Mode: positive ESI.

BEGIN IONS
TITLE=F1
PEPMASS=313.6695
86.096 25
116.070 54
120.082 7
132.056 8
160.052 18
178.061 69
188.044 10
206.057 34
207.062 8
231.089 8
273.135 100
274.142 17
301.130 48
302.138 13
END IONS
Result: By mass alone: 86.096 C5H12N+. Commonly read as 86.096 (leucine or isoleucine immonium), though other structures fit. RT = 3.2 min

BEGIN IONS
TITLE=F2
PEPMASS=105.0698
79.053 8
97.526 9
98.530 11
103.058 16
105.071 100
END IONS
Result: The ion is C8H9+. This scan alone may not settle the call. RT = 3.3 min

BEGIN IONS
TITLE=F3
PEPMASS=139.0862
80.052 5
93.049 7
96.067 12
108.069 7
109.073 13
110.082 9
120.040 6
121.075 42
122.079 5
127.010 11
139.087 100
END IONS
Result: Ion C7H11N2O+, likely [M+H]+ of C7H10N2O; structure open. This scan alone may not settle the call. Estimated probability 0.80. RT = 3.3 min.
Structure candidates for C7H10N2O [M+H]+, most likely first: (5-cyclopropyl-1H-imidazol-2-yl)methanol, OCc1ncc(C2CC2)[nH]1 14%; 3-(2-methyl-1H-imidazol-5-yl)prop-2-en-1-ol, Cc1ncc(C=CCO)[nH]1 5%; 2-(2-methylidene-1H-pyrazin-3-yl)ethanol, C=C1NC=CN=C1CCO 3%; none of these 78%
Fragment ions: 108.069 C6H8N2+•; 121.075 C7H9N2+ (loss of H2O); 139.087 C7H11N2O+ precursor

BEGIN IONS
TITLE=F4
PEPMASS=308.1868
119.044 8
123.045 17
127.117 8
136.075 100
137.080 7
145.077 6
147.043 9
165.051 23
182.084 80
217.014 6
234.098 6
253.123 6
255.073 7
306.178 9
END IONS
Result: The ion is C17H26NO4+. This scan alone may not settle the call. RT = 3.3 min

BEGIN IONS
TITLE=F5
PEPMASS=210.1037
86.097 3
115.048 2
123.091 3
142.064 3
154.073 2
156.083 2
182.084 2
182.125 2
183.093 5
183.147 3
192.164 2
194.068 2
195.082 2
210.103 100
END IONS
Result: Tentatively Proflavine, Nc1ccc2cc3ccc(N)cc3nc2c1 (C13H11N3, [M+H]+). RT = 3.2 min

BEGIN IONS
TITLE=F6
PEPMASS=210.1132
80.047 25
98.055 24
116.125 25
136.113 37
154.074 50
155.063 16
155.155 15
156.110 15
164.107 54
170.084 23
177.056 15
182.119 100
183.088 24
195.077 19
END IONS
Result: The ion is C11H16NO3+. RT = 3.2 min

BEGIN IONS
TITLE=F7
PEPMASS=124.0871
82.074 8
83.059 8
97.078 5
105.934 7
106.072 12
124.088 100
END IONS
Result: The ion is C6H10N3+. RT = 3.3 min

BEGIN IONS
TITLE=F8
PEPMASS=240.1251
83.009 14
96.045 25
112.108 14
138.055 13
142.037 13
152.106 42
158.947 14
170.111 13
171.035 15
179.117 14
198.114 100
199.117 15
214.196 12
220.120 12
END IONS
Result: Tentative composition C12H18NO4+. This scan alone may not settle the call. RT = 3.4 min

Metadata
Species: Escherichia coli
Mass spectrometer: maXis 4G
Preparation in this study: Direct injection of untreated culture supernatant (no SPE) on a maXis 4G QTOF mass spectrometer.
Sample metadata: material: culture supernatant; extract: untreated, no SPE; method: direct injection, maXis 4G; setting: American Gut bloom isolates
Study: AMG Bloom Attack untreated supernatant
Keywords: bloom, bacteria, cultures
